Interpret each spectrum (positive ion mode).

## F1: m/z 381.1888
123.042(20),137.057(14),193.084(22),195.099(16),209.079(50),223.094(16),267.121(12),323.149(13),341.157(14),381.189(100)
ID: Ion C18H30NaO7+, likely [M+Na]+ of C18H30O7; structure open. tR 10.5 min.
Fragment ions: m/z 381.189 C18H30NaO7+ (precursor); m/z 341.157 C15H26NaO7+ (loss of C3H4); m/z 267.121 C12H20NaO5+ (loss of C6H10O2); m/z 223.094 C10H16NaO4+ (loss of C8H14O3); m/z 209.079 C9H14NaO4+ (loss of C9H16O3); m/z 195.099 C9H16NaO3+ (loss of C9H14O4); m/z 193.084 C9H14NaO3+ (loss of C9H16O4); m/z 137.057 C6H10NaO2+; m/z 123.042 C5H8NaO2+

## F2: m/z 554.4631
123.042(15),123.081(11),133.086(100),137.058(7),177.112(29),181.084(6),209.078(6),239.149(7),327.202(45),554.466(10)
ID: Fragments with one fitting formula: 133.086 C6H13O3+, 123.081 C8H11O+. Often a marker: 133.086 (polyethylene glycol unit); isomers are possible. tR 8.0 min.

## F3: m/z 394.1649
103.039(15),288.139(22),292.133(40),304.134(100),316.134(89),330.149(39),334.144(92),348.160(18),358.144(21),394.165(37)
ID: Ion C23H24NO5+, likely [M+H]+ of C23H23NO5; structure open. tR 5.1 min.
Fragment ions: m/z 394.165 C23H24NO5+ (precursor); m/z 358.144 C23H20NO3+ (loss of 2 H2O); m/z 348.160 C22H22NO3+ (loss of CH2O2); m/z 334.144 C21H20NO3+ (loss of C2H4O2); m/z 330.149 C22H20NO2+ (loss of CH2O2 + H2O); m/z 316.134 C21H18NO2+ (loss of C2H6O3); m/z 304.134 C20H18NO2+ (loss of C3H6O3); m/z 292.133 C19H18NO2+ (loss of C4H6O3); m/z 288.139 C20H18NO+ (loss of C3H6O4); m/z 103.039 C4H7O3+

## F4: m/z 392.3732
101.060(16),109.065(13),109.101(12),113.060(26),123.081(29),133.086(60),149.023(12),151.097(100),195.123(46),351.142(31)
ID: Ion formula probably C22H50NO4+. tR 8.3 min.
Chance of each structure for C22H46O4 [M+NH4]+: 2-[2-(2-hexadecoxyethoxy)ethoxy]ethanol, CCCCCCCCCCCCCCCCOCCOCCOCCO, p=32%; not listed, p=68%
Fragment ions: m/z 151.097 C6H15O4+; m/z 123.081 C8H11O+; m/z 113.060 C6H9O2+; m/z 109.101 C8H13+; m/z 109.065 C7H9O+; m/z 101.060 C5H9O2+

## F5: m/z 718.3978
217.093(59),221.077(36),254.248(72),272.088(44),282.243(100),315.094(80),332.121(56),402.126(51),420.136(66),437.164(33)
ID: No annotation. tR 5.8 min.

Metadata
Source: Streptomyces sp. OV198
Instrument: Q Exactive
Sample metadata: extract: methanol-water (1:1); material: culture supernatant; strain: Streptomyces sp. OV198; medium: R2A; method: C18 reverse phase, positive mode, Q Exactive
Data set: Populus trees 153 microbial isolates
Repository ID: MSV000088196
